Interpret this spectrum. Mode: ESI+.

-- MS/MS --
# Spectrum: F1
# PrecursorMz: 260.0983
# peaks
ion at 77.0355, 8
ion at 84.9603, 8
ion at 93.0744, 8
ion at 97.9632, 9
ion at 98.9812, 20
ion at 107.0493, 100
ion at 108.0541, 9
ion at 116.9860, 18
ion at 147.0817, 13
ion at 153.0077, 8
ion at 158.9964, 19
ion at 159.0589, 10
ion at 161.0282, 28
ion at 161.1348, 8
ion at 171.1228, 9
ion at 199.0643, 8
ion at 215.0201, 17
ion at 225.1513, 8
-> No confident formula. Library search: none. RT = 4.5 min

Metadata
Source: Homo sapiens
Mass spectrometer: maXis
Study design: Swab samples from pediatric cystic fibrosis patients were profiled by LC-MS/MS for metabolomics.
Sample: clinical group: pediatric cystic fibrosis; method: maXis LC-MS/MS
Dataset: Pediatric CF samples
